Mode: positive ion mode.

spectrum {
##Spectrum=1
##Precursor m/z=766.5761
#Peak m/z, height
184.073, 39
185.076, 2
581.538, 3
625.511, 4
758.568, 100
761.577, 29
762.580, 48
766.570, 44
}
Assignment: Tentative composition C44H81NO7P+. Some main peaks are unassigned, so the spectrum may be mixed. Eluted at 384 s.

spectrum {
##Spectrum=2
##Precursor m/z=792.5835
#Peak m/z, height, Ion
124.999, 3, 
184.073, 100, C5H15NO4P+
758.566, 6, 
759.568, 5, 
782.567, 77, 
792.588, 43, C46H83NO7P+ precursor
}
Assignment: Tentatively the lipid PC O-38:6 (C46H82NO7P, [M+H]+). This scan alone may not settle the call. Eluted at 385 s.

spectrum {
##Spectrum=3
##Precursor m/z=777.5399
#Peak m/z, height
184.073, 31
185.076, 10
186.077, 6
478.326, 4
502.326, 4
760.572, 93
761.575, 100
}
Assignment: Tentative composition C40H78N2O10P+. Some main peaks are unassigned, so the spectrum may be mixed. Eluted at 390 s.

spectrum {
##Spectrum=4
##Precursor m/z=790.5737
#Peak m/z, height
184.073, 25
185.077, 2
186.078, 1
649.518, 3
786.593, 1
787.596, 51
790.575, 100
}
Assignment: The ion is C46H81NO7P+. Eluted at 397 s.

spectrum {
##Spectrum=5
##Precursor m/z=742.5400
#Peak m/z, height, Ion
184.073, 69, C5H15NO4P+
601.518, 100, C39H69O4+
731.605, 20, 
}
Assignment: Tentative composition C41H77NO8P+. Class: Glycerophospholipids. Eluted at 402 s.

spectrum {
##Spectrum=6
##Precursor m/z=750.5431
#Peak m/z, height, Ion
184.072, 1, 
203.178, 1, 
266.282, 1, 
269.226, 1, 
279.267, 1, 
292.298, 1, 
337.271, 1, 
361.272, 21, C23H37O3+
362.276, 3, 
363.280, 2, 
364.260, 9, C18H39NO4P+
365.263, 2, 
366.266, 1, 
386.273, 1, 
387.288, 16, C25H39O3+
390.275, 9, C20H41NO4P+
484.281, 2, C25H43NO6P+
510.295, 1, C27H45NO6P+
583.502, 2, 
585.519, 6, 
609.521, 19, 
724.523, 21, C41H75NO7P+ loss of C2H2
726.531, 27, 
732.532, 1, 
748.147, 1, 
750.540, 100, C43H77NO7P+ precursor
}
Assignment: The ion is C43H77NO7P+. Class: Glycerophospholipids. Eluted at 406 s.

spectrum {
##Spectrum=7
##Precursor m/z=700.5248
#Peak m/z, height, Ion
266.282, 2, 
279.268, 3, C19H35O+
337.274, 62, C21H37O3+
364.261, 26, 
460.282, 4, C23H43NO6P+
559.508, 15, C37H67O3+
700.526, 100, C39H75NO7P+ precursor
}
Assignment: Tentatively the lipid PE O-34:3 (C39H74NO7P, [M+H]+). Eluted at 411 s.

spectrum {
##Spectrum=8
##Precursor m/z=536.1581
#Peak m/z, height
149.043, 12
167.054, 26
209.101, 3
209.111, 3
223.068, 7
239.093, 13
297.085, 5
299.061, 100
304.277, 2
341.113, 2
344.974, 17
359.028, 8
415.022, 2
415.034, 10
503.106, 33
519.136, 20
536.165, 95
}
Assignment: Likely siloxane background ion. Eluted at 416 s.

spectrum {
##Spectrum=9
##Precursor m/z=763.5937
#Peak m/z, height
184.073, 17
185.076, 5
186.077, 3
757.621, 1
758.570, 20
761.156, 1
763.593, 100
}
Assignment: Tentative composition C41H84N2O8P+. Eluted at 417 s.

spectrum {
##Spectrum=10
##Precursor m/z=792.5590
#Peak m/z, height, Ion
184.073, 100, C5H15NO4P+
361.273, 9, C23H37O3+
378.276, 5, 
597.523, 4, C40H69O3+
651.534, 81, C43H71O4+
738.542, 35, C42H77NO7P+ loss of C3H2O
790.054, 4, 
}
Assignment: Tentative composition C45H79NO8P+. This scan alone may not settle the call. Eluted at 419 s.

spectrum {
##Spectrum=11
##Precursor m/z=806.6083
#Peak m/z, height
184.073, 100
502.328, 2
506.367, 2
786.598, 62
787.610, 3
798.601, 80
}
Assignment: Tentative composition C47H85NO7P+. Eluted at 422 s.

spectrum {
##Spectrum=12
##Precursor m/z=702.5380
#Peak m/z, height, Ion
135.116, 1, 
184.072, 1, 
203.179, 1, 
266.286, 1, 
269.225, 2, C20H29+
271.207, 1, 
279.116, 2, 
279.267, 2, C19H35O+
287.236, 3, C20H31O+
311.257, 5, C19H35O3+
313.274, 15, C19H37O3+
335.176, 1, 
337.273, 27, C21H37O3+
339.289, 48, C21H39O3+
359.260, 1, 
361.274, 4, C23H37O3+
364.261, 18, 
390.278, 7, C20H41NO4P+
392.293, 2, C20H43NO4P+
436.284, 1, 
462.301, 2, C23H45NO6P+
549.249, 1, 
561.522, 15, C37H69O3+
573.487, 6, C37H65O4+
605.315, 35, 
608.324, 9, 
608.524, 3, 
623.503, 14, 
641.513, 17, 
658.540, 29, 
684.523, 1, 
702.542, 100, C39H77NO7P+ precursor
}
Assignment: Likely formula C39H76NO7P ([M+H]+, ion C39H77NO7P+). Class: Glycerophospholipids. Eluted at 437 s.

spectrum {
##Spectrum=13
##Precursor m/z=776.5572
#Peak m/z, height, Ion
184.073, 34, C5H15NO4P+
185.076, 4, 
294.316, 2, 
307.299, 3, 
385.274, 79, C25H37O3+
392.293, 36, 
508.281, 5, C27H43NO6P+
603.535, 14, C39H71O4+
635.539, 21, C43H71O3+
744.589, 100, 
758.547, 3, 
774.093, 2, 
}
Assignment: The ion is C45H79NO7P+. Class: Glycerophospholipids. Eluted at 438 s.

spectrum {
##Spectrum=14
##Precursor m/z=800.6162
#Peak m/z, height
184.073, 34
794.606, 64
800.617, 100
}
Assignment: Tentative composition C45H87NO8P+. Eluted at 442 s.

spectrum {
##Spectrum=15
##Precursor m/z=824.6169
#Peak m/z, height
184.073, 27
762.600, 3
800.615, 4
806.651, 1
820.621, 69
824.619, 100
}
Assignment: The ion is C47H87NO8P+. Eluted at 443 s.

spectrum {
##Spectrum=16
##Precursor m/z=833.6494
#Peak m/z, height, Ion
184.073, 33, 
185.076, 6, 
650.582, 10, 
763.603, 100, 
774.576, 16, C44H82NNaO6P+ loss of C3H9N
833.649, 87, C47H91N2NaO6P+ precursor
}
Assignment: Likely the lipid SM 42:3;O2 (C47H91N2O6P, [M+Na]+). This scan alone may not settle the call. Eluted at 448 s.

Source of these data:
Species: Homo sapiens
Study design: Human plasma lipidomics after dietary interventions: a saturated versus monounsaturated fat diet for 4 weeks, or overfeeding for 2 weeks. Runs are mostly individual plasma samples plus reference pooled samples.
Material: plasma
Project: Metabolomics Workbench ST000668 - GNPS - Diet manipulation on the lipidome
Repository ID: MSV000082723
